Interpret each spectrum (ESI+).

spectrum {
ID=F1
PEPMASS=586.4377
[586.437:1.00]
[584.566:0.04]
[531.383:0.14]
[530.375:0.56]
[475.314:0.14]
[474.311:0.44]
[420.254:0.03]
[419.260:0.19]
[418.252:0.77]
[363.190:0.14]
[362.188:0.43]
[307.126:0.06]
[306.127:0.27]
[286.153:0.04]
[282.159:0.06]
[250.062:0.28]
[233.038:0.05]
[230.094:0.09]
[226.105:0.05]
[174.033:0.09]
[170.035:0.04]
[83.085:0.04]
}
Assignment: Likely formula C36H60NO3P ([M+H]+, ion C36H61NO3P+). Likely class: Benzene and substituted derivatives. Estimated probability 0.80. Eluted at 8.7 min.
Fragment ions: m/z 83.085 C6H11+ | m/z 230.094 C10H17NO3P+ | m/z 250.062 C12H13NO3P+ | m/z 362.188 C20H29NO3P+ | m/z 474.311 C28H45NO3P+ | m/z 530.375 C32H53NO3P+ | m/z 531.383 C32H54NO3P+• | m/z 586.437 C36H61NO3P+ (precursor)
Chance of each structure for C36H60NO3P [M+H]+: CCCCN(CCCC)P(=O)(Oc1ccc(C(C)(C)C)cc1C(C)(C)C)Oc1ccc(C(C)(C)C)cc1C(C)(C)C (in silico) (0.11) | CC(C)(C)c1cc(C(C)(C)C)c(OP(N)(=O)Oc2c(C(C)(C)C)cc(C(C)(C)C)cc2C(C)(C)C)c(C(C)(C)C)c1 (in silico) (0.03) | something else (0.86)

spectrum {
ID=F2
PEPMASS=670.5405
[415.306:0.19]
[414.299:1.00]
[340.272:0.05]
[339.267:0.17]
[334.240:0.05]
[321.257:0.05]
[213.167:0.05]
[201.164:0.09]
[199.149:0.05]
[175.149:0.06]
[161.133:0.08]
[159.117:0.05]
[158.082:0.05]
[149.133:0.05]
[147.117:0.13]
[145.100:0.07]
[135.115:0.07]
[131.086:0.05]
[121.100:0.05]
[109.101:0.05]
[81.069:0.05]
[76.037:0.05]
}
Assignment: Tentatively CCCCCCCCCCCCCCCC(=O)OC1CCC2(C)C(CCC3C2CC(O)C2(C)C(C(C)CCC(=O)NCC(=O)O)CCC32)C1 or a related isomer (C42H73NO6, [M+H-H2O]+). Estimated probability 0.52. Eluted at 8.7 min.
Fragment ions: m/z 81.069 C6H9+ | m/z 109.101 C8H13+ | m/z 131.086 C10H11+ | m/z 147.117 C11H15+ | m/z 149.133 C11H17+ | m/z 158.082 C7H12NO3+ | m/z 159.117 C12H15+ | m/z 161.133 C12H17+ | m/z 201.164 C15H21+ | m/z 321.257 C24H33+ | m/z 339.267 C24H35O+ | m/z 414.299 C26H40NO3+ | m/z 415.306 C26H41NO3+•
Chance of each structure for C42H73NO6 [M+H-H2O]+: CCCCCCCCCCCCCCCC(=O)OC1CCC2(C)C(CCC3C2CC(O)C2(C)C(C(C)CCC(=O)NCC(=O)O)CCC32)C1 (0.52) | something else (0.48)

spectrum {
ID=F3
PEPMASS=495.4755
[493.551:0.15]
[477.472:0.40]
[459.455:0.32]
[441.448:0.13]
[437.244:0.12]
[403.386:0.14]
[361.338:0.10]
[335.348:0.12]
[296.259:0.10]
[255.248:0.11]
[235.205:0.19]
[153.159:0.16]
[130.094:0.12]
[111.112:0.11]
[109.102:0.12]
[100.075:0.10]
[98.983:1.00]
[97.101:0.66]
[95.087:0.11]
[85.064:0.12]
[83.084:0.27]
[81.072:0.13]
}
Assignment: Ion formula C32H63O3+; adduct and structure open. This scan alone may not settle the call. Eluted at 9.0 min.

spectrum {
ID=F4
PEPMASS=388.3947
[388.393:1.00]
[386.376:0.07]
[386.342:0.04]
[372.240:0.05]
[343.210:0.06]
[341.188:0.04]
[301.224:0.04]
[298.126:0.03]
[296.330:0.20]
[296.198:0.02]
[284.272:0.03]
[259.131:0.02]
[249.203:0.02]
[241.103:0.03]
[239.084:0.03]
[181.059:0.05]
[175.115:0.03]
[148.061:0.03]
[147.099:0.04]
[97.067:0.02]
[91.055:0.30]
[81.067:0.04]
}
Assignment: Tentatively N-Benzyldimethylstearyl ammonium, CCCCCCCCCCCCCCCCCC[N+](C)(C)Cc1ccccc1 or a related isomer (C27H50N, [M]+). Eluted at 9.0 min.

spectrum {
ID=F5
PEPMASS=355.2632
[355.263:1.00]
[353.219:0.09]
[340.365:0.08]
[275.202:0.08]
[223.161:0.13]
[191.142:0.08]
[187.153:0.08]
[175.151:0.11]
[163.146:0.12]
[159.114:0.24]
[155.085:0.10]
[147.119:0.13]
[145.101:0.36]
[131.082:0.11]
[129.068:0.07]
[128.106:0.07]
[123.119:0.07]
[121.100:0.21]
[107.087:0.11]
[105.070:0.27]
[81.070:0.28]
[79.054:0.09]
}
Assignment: Ion formula C24H35O2+; adduct and structure open. Eluted at 9.1 min.

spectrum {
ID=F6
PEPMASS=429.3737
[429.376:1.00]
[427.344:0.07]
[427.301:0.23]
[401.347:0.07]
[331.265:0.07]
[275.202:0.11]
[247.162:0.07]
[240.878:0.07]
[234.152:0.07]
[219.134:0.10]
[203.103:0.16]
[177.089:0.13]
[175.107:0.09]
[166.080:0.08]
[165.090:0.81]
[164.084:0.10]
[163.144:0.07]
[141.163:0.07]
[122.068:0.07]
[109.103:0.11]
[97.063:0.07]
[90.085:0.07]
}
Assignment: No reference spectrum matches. No confident formula. Low-mass fragments fit 141.163 C10H21+. Eluted at 10.0 min.

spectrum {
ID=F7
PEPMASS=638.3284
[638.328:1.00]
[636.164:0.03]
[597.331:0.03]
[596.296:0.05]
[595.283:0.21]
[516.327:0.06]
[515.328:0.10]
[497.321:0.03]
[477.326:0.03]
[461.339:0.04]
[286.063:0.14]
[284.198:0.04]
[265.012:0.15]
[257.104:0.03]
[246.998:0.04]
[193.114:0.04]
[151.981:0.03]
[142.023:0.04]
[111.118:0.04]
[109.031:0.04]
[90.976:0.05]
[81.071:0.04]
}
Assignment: Best ion formula, uncertain: C27H54NNaO12P+. Another ion of the same compound would help confirm this. Estimated probability 0.74. Eluted at 10.1 min.
Fragment ions: m/z 81.071 C6H9+ | m/z 151.981 C2H2NO7+ | m/z 246.998 C6H9NaO7P+ | m/z 257.104 C15H15NO3+• | m/z 461.339 C25H50O5P+ | m/z 497.321 C24H50O8P+ | m/z 516.327 C23H51NO9P+ | m/z 595.283 C25H49NaO12P+ | m/z 638.328 C27H54NNaO12P+ (precursor)

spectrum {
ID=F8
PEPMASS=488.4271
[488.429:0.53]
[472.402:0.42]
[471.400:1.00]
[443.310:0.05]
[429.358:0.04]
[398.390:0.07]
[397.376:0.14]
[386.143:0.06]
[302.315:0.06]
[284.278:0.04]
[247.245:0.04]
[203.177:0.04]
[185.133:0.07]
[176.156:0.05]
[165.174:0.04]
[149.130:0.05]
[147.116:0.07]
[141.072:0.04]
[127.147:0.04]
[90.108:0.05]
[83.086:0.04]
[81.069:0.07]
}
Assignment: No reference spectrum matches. No confident formula. Neutral losses: NH3 to 471.400. Low-mass fragments fit 81.069 C6H9+. Eluted at 12.0 min.

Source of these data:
Organism: Homo sapiens
Mass spectrometer: maXis
Method: maXis QTOF LC-MS
Treatment: diet with more than 30 types of plants
Study: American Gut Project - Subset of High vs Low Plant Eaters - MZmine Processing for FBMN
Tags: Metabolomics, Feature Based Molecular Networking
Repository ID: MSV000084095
